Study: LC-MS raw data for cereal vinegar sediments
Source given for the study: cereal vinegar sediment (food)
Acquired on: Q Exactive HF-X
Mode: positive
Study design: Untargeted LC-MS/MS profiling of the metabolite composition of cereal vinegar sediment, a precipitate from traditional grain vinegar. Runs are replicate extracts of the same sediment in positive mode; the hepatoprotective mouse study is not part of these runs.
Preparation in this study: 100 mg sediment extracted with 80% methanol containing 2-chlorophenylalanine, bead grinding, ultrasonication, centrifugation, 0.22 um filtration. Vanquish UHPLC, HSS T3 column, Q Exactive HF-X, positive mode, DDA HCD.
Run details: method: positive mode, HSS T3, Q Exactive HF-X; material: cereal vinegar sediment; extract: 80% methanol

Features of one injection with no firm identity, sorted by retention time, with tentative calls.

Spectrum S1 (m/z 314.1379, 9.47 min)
(81.0342) 8 C5H5O+ | (86.0974) 11 C5H12N+ | (97.0291) 32 C5H5O2+ | (109.0291) 5 C6H5O2+ | (120.0813) 9 C8H10N+ (loss of C10H10O4)
(123.0809) 36 C8H11O+ (loss of C10H9NO3) | (146.0605) 14 C9H8NO+ (loss of C9H12O3) | (149.0601) 20 C9H9O2+ (loss of C9H11NO2) | (188.1071) 14 C12H14NO+ (loss of C6H6O3) | (200.1075) 75 C13H14NO+ (loss of C5H6O3)
(226.0482) 100 | (245.0717) 6 | (268.0985) 6 C16H14NO3+ (loss of C2H6O) | (268.1569) 14 | (284.1301) 5 C17H18NO3+ (loss of CH2O)
(286.1087) 6 C16H16NO4+ (loss of C2H4) | (296.0935) 6 | (296.1304) 16
Interpretation: Ion C18H20NO4+, likely [M+H]+ of C18H19NO4; structure open.

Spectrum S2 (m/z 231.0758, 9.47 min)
(69.0705) 4 | (70.0658) 5 | (72.0815) 12 | (86.0972) 100 | (108.0450) 33 C6H6NO+ (loss of C6H5NO2)
(109.0287) 4 C6H5O2+ (loss of C6H6N2O) | (121.0648) 4 C8H9O+ (loss of C4H2N2O2) | (130.0654) 10 C9H8N+ (loss of C3H3NO3) | (159.0924) 18 C10H11N2+ (loss of C2O3) | (161.0597) 4 C10H9O2+ (loss of C2H2N2O)
(165.0549) 6 C9H9O3+ (loss of C3H2N2) | (185.0717) 78 C11H9N2O+ (loss of CH2O2) | (186.0743) 4 | (186.0917) 11 | (188.0703) 5
(203.0706) 6 | (213.0510) 6 | (231.0761) 62 C12H11N2O3+ (precursor)
Interpretation: Best ion formula, uncertain: C12H11N2O3+. The call may need more than this one scan.

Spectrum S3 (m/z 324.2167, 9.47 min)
(70.0659) 7 C4H8N+ | (81.0339) 11 C5H5O+ | (86.0972) 19 C5H12N+ | (96.0451) 16 C5H6NO+ | (97.0483) 5
(124.0398) 30 C6H6NO2+ | (132.1026) 6 C6H14NO2+ (loss of C12H16O2) | (214.0876) 19 | (232.1343) 6 | (241.0754) 16
(260.1285) 18 | (261.0422) 16 | (278.1384) 7 | (282.1129) 5 | (288.1238) 9
(288.1976) 6 C18H26NO2+ (loss of 2 H2O) | (306.1393) 7 | (306.2075) 100 C18H28NO3+ (loss of H2O)
Interpretation: Ion C18H30NO4+, likely [M+H]+ of C18H29NO4; structure open.

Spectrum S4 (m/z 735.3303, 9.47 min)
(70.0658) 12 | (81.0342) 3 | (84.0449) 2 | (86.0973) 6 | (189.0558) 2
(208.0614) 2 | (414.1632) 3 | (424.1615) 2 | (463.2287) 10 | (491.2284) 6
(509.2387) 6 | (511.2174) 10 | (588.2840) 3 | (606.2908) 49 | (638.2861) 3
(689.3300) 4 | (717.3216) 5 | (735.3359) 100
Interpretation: Losses from the precursor: H2O to 717.3216, C5H7NO3 to 606.2908. Low-mass fragments fit 86.0973 C5H12N+, 81.0342 C5H5O+, 70.0658 C4H8N+. Possible markers: 70.0658 (proline immonium). Tentative formulas, best first: C40H51N2O9S+ (96% of fragment height). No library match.

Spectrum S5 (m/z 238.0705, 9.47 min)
(81.0341) 22 C5H5O+ (loss of C6H7NO4) | (84.0450) 19 C4H6NO+ (loss of C7H6O4) | (109.0289) 28 C6H5O2+ (loss of C5H7NO3) | (124.0761) 18 C7H10NO+ (loss of C4H2O4) | (125.0235) 29 C6H5O3+ (loss of C5H7NO2)
(135.0444) 49 C8H7O2+ (loss of C3H5NO3) | (142.0504) 24 C6H8NO3+ (loss of C5H4O2) | (152.0710) 20 C8H10NO2+ (loss of C3H2O3) | (164.0711) 20 C9H10NO2+ (loss of C2H2O3) | (177.0552) 26 C10H9O3+ (loss of CH3NO2)
(192.0654) 51 C10H10NO3+ (loss of CH2O2) | (192.1008) 66 | (192.1382) 56 | (195.1141) 20 | (197.1306) 35
(220.0957) 37 | (220.1335) 93 | (238.0672) 100
Interpretation: Ion C11H12NO5+, likely [M+H]+ of C11H11NO5; structure open.

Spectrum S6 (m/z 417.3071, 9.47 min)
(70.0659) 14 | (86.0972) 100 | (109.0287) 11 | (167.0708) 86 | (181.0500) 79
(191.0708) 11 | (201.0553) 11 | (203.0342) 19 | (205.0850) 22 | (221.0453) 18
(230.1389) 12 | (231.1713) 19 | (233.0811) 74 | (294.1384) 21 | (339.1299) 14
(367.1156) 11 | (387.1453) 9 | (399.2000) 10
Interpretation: Low-mass fragments fit 109.0287 C6H5O2+, 86.0972 C5H12N+, 70.0659 C4H8N+. Possible markers: 86.0972 (leucine or isoleucine immonium). Formula: undetermined. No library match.

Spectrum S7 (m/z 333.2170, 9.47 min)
(70.0659) 7 C4H8N+ | (81.0343) 6 C5H5O+ | (86.0970) 5 C5H12N+ | (97.0289) 4 C5H5O2+ | (140.1438) 100 C9H18N+ (loss of C10H11NO3)
(163.0516) 6 C8H7N2O2+ (loss of C11H22O) | (189.1109) 6 | (200.1075) 8 C13H14NO+ (loss of C6H15NO2) | (201.1108) 16 | (255.1128) 5
(273.1259) 7 | (287.1006) 6 | (287.1402) 4 | (297.1274) 7 | (297.1613) 5
(315.1375) 5 | (315.1704) 11 | (333.2187) 32 C19H29N2O3+ (precursor)
Interpretation: Best ion formula, uncertain: C19H29N2O3+.

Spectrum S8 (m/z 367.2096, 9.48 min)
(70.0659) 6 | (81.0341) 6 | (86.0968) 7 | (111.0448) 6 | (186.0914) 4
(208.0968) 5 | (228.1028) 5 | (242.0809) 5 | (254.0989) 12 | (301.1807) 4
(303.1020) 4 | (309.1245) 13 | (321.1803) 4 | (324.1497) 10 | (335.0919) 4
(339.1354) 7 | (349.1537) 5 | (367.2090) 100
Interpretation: Low-mass fragments fit 111.0448 C6H7O2+, 86.0968 C5H12N+, 81.0341 C5H5O+, 70.0659 C4H8N+. Possible markers: 86.0968 (leucine or isoleucine immonium), 70.0659 (proline immonium). Formula: undetermined. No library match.

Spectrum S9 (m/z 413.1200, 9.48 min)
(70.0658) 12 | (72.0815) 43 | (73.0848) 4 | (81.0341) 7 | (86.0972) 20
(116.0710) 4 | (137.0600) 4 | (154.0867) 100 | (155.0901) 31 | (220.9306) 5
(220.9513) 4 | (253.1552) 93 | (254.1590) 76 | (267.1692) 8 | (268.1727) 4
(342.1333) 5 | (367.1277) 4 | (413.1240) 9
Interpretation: Low-mass fragments fit 154.0867 C8H12NO2+, 86.0972 C5H12N+, 81.0341 C5H5O+, 72.0815 C4H10N+, 70.0658 C4H8N+. Possible markers: 86.0972 (leucine or isoleucine immonium). Tentative formulas, best first: C18H25N2O5S2+ (70% of fragment height). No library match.

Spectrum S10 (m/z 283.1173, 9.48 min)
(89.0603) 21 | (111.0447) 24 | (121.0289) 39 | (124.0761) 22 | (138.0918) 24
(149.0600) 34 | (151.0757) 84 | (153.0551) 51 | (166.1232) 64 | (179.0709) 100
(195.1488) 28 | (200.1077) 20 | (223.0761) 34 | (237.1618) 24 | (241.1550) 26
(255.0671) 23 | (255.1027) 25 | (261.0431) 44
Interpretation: Losses from the precursor: C5H8O4 to 151.0757. Low-mass fragments fit 153.0551 C8H9O3+, 138.0918 C8H12NO+, 124.0761 C7H10NO+, 111.0447 C6H7O2+, 89.0603 C4H9O2+. Possible markers: 89.0603 (polyethylene glycol unit). Formula: undetermined. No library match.

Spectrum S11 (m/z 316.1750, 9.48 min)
(70.0658) 32 C4H8N+ | (81.0339) 32 C5H5O+ | (86.0973) 63 C5H12N+ | (154.1226) 38 C9H16NO+ (loss of C6H10O5) | (166.1231) 80 C10H16NO+ (loss of C5H10O5)
(178.1229) 21 C11H16NO+ (loss of C4H10O5) | (185.0596) 40 C12H9O2+ (loss of C3H17NO4) | (220.1332) 36 C13H18NO2+ (loss of C2H8O4) | (250.1440) 34 C14H20NO3+ (loss of CH6O3) | (256.0972) 24
(262.1429) 30 | (270.1121) 24 | (271.1437) 23 | (280.1557) 91 C15H22NO4+ (loss of 2 H2O) | (298.0719) 30
(298.1085) 29 | (298.1677) 100 | (299.0938) 28
Interpretation: Best ion formula, uncertain: C15H26NO6+.

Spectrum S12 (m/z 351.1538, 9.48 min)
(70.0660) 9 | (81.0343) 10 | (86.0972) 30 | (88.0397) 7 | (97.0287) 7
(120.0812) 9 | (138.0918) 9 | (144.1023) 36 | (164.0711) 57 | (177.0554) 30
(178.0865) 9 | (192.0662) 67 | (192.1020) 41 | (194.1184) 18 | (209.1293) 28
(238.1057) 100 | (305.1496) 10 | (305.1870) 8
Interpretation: Low-mass fragments fit 144.1023 C7H14NO2+, 138.0918 C8H12NO+, 120.0812 C8H10N+, 97.0287 C5H5O2+, 88.0397 C3H6NO2+, 86.0972 C5H12N+, 81.0343 C5H5O+. Possible markers: 86.0972 (leucine or isoleucine immonium). Formula: undetermined. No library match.

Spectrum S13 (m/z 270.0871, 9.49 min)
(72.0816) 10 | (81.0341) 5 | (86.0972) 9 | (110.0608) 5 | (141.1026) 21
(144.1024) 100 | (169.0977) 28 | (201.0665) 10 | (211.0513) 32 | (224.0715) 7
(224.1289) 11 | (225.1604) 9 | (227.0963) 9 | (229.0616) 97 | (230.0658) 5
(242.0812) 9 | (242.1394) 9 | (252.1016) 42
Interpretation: Best ion formula, uncertain: C14H12N3O3+. Another ion of the same compound would help confirm this.

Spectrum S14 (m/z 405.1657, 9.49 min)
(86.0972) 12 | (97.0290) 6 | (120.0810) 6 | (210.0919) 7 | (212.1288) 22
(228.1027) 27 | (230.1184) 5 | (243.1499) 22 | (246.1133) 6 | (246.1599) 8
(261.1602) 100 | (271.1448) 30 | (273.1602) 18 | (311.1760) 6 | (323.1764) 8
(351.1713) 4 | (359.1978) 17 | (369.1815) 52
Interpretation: Low-mass fragments fit 120.0810 C8H10N+, 97.0290 C5H5O2+, 86.0972 C5H12N+. Formula: undetermined. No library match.

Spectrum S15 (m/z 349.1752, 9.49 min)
(81.0343) 100 C5H5O+ | (86.0972) 29 C5H12N+ | (120.0814) 40 C8H10N+ | (123.0808) 57 C8H11O+ | (183.1133) 42 C9H15N2O2+ (loss of C9H10O3)
(190.1232) 52 C12H16NO+ (loss of C6H9NO4) | (200.1072) 61 C13H14NO+ (loss of C5H11NO4) | (219.0925) 43 C15H11N2+ (loss of C3H14O5) | (252.1586) 63 | (262.1106) 48 C17H14N2O+•
(286.1093) 28 C16H16NO4+ (loss of C2H9NO) | (289.1555) 78 C16H21N2O3+ (loss of C2H4O2) | (303.2051) 60 | (304.1190) 27 C16H18NO5+ (loss of C2H7N) | (314.1398) 43 C18H20NO4+ (loss of H2O + NH3)
(321.1382) 41 | (331.1263) 40 | (331.1664) 32 C18H23N2O4+ (loss of H2O)
Interpretation: Ion C18H25N2O5+, likely [M+H]+ of C18H24N2O5; structure open.
